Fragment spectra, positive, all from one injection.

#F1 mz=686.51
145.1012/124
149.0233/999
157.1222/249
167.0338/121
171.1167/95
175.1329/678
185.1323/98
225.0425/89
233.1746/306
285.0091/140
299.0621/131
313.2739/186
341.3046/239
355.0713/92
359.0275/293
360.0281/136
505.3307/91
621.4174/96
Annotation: Unassigned. tR 63.3 min.

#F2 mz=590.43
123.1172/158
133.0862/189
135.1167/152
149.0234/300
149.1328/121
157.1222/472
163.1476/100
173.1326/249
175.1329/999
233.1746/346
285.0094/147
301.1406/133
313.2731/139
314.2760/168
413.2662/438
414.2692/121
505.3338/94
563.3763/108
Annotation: Fragments with one fitting formula: 149.1328 C11H17+, 123.1172 C9H15+. tR 63.3 min.

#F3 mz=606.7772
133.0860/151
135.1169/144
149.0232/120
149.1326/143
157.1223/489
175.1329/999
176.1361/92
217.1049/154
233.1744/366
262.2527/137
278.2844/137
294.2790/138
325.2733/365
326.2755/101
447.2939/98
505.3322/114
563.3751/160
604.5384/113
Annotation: Fragments with one fitting formula: 149.1326 C11H17+, 135.1169 C10H15+. tR 63.3 min.

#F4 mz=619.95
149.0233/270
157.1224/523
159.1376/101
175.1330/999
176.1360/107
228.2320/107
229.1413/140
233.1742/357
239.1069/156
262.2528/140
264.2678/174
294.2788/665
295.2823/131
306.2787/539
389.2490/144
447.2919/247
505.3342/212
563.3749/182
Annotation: Unassigned. tR 63.3 min.

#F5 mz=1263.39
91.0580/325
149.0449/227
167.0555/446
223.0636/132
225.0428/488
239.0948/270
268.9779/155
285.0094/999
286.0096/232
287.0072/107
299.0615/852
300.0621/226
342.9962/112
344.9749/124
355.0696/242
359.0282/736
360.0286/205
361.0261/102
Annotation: Reads as siloxane background ion. (p = 0.95). tR 63.3 min.

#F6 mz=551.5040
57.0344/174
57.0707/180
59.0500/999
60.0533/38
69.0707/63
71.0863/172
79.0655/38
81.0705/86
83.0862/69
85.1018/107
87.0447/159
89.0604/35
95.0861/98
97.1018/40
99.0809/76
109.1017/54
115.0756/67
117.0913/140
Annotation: Fragments with one fitting formula: 117.0913 C6H13O2+, 115.0756 C6H11O2+, 109.1017 C8H13+, 99.0809 C6H11O+, 95.0861 C7H11+, 87.0447 C4H7O2+, 85.1018 C6H13+, 83.0862 C6H11+, 81.0705 C6H9+, 71.0863 C5H11+, 69.0707 C5H9+, 59.0500 C3H7O+. tR 63.3 min.

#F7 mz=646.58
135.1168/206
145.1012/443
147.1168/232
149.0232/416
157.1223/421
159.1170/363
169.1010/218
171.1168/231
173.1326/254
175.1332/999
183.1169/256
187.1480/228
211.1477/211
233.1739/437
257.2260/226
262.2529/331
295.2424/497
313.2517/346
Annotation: Fragments with one fitting formula: 173.1326 C13H17+, 159.1170 C12H15+. tR 63.3 min.

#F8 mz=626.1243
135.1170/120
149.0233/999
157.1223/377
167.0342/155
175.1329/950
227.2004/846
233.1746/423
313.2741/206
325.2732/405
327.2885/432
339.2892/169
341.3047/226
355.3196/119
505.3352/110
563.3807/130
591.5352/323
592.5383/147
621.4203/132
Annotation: Fragments with one fitting formula: 135.1170 C10H15+. tR 63.3 min.

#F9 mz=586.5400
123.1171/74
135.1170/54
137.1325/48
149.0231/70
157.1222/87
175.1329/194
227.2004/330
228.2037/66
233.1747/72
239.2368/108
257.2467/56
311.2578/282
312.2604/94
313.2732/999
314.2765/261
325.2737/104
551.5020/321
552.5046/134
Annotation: Fragments with one fitting formula: 135.1170 C10H15+, 123.1171 C9H15+. tR 63.3 min.

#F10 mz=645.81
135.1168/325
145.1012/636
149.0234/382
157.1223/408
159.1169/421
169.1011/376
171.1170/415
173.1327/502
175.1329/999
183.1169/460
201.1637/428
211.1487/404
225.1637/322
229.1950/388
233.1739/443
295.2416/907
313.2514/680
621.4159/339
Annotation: Fragments with one fitting formula: 173.1327 C13H17+, 171.1170 C13H15+, 145.1012 C11H13+, 135.1168 C10H15+. tR 63.3 min.

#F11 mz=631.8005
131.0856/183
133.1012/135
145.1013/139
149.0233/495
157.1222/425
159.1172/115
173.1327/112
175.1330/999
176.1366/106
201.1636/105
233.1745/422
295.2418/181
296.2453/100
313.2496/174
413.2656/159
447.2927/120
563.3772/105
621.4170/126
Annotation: Fragments with one fitting formula: 173.1327 C13H17+, 159.1172 C12H15+, 145.1013 C11H13+, 131.0856 C10H11+. tR 63.3 min.

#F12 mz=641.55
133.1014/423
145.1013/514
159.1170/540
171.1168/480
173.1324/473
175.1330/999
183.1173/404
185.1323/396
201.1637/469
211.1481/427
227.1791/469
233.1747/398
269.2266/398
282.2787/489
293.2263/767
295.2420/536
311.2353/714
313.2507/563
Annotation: Fragments with one fitting formula: 159.1170 C12H15+, 145.1013 C11H13+. tR 63.3 min.

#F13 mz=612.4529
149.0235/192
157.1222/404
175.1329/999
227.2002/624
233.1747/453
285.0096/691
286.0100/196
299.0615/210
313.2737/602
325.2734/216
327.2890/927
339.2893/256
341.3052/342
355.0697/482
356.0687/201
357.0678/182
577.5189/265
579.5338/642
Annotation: Unassigned. tR 63.3 min.

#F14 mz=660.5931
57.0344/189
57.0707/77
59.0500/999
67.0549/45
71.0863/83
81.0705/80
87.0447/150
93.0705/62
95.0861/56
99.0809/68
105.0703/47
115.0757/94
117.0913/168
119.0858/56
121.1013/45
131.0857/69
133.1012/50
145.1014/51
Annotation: Fragments with one fitting formula: 145.1014 C11H13+, 131.0857 C10H11+, 119.0858 C9H11+, 117.0913 C6H13O2+, 115.0757 C6H11O2+, 99.0809 C6H11O+, 95.0861 C7H11+, 93.0705 C7H9+, 87.0447 C4H7O2+, 81.0705 C6H9+, 71.0863 C5H11+, 59.0500 C3H7O+, 57.0707 C4H9+. tR 63.4 min.

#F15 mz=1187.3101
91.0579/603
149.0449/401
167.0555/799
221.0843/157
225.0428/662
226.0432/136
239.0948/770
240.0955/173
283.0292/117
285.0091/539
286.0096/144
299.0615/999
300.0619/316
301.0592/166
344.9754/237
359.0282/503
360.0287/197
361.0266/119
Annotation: Reads as siloxane background ion. (p = 0.95). tR 63.4 min.

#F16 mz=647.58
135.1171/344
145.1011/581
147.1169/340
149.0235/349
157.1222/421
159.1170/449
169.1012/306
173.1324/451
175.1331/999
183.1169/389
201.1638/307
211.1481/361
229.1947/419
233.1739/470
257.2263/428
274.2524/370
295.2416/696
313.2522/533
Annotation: Fragments with one fitting formula: 159.1170 C12H15+, 147.1169 C11H15+, 135.1171 C10H15+. tR 63.4 min.

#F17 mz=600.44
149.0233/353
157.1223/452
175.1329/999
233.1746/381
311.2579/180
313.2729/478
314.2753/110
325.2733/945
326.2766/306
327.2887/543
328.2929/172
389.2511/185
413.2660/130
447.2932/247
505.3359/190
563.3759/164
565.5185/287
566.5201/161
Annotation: Not annotated. tR 63.4 min.

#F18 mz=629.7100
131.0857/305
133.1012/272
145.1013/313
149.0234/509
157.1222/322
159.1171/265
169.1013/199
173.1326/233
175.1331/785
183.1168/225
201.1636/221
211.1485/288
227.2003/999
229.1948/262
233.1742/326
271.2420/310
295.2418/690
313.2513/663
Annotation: Fragments with one fitting formula: 173.1326 C13H17+, 169.1013 C13H13+, 159.1171 C12H15+, 145.1013 C11H13+, 131.0857 C10H11+. tR 63.4 min.

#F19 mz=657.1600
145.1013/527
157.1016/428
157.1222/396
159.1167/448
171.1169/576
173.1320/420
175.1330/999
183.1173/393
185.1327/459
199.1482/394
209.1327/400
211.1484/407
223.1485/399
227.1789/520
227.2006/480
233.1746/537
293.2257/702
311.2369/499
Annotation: Fragments with one fitting formula: 157.1016 C12H13+, 145.1013 C11H13+. tR 63.5 min.

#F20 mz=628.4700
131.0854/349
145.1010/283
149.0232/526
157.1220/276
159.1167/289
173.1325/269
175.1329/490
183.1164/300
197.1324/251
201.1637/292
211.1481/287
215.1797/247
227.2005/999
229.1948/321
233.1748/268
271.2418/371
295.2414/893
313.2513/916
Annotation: Not annotated. tR 63.5 min.

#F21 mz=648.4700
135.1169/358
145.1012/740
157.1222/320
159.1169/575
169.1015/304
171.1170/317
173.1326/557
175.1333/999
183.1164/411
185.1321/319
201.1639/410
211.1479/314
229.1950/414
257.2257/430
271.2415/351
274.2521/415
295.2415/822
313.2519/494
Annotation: Fragments with one fitting formula: 173.1326 C13H17+, 171.1170 C13H15+, 169.1015 C13H13+, 159.1169 C12H15+, 135.1169 C10H15+. tR 63.5 min.

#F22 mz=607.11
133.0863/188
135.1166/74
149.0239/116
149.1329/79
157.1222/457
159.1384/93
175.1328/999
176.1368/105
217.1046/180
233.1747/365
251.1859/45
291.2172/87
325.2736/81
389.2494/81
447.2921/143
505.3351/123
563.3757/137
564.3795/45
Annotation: Fragments with one fitting formula: 159.1384 C9H19O2+, 149.1329 C11H17+. tR 63.5 min.

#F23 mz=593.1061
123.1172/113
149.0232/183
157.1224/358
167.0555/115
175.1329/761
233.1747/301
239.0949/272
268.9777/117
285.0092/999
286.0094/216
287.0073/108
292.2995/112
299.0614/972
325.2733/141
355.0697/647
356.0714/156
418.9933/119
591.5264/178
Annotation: Reads as siloxane background ion. (p = 0.95). tR 63.5 min.

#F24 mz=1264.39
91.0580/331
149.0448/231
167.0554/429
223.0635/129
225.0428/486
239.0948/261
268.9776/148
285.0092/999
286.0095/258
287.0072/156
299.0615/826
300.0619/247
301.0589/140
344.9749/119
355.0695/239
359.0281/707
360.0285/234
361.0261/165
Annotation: Reads as siloxane background ion. (p = 0.95). tR 63.5 min.

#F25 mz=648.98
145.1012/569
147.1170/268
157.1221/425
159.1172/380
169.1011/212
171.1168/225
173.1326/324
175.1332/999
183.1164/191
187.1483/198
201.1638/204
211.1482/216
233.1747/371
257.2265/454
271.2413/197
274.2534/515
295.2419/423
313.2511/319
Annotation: Fragments with one fitting formula: 173.1326 C13H17+, 159.1172 C12H15+, 147.1170 C11H15+. tR 63.5 min.

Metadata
Organism or sample type: Entotheonella (enriched from Theonella swinhoei)
MS platform: Q Exactive
Data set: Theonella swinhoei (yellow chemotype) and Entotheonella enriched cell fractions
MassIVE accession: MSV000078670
